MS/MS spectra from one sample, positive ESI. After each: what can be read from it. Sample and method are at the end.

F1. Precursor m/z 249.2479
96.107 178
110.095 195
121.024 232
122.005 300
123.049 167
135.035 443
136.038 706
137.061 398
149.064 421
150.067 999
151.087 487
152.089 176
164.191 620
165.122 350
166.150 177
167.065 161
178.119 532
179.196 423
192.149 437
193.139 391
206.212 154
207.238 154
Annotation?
Precursor loses C2H2O to 207.238. No confident formula. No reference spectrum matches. Elutes at 24.8 min.

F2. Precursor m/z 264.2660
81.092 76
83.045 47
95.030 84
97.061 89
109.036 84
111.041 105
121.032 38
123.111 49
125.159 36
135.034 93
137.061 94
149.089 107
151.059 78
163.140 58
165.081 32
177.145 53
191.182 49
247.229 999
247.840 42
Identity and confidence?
Tentative composition C18H34N+. Another ion of the same compound would help confirm this. Elutes at 24.7 min.

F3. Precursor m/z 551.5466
97.102 60 C7H13+
104.106 101 C5H14NO+
114.920 42
123.116 47 C9H15+
125.017 42
159.934 46
184.073 200
234.107 48
237.984 39
247.240 73 C18H31+
263.237 80 C18H31O+
265.252 61 C18H33O+
269.095 68
269.964 80
270.278 999 C17H36NO+
282.278 423 C18H36NO+
286.684 42
431.308 56
443.828 49
463.345 46
488.240 231
495.262 79
What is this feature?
Ion C35H71N2O2+, likely [M+H]+ of C35H70N2O2; structure open. A better scan would help confirm this. Elutes at 25.0 min.
Structure candidates for C35H70N2O2 [M+H]+, most likely first: N-[(heptadecanoylamino)methyl]heptadecanamide, CCCCCCCCCCCCCCCCC(=O)NCNC(=O)CCCCCCCCCCCCCCCC, p=0.40; none of these, p=0.60

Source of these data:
Organism or sample type: Homo sapiens
MS platform: LTQ Orbitrap Velos
Sample: time: 24 hours; method: lipidomics, positive mode; treatment: MERS-CoV delta4b mutant infection; material: Calu-3 2B4 cells
Dataset: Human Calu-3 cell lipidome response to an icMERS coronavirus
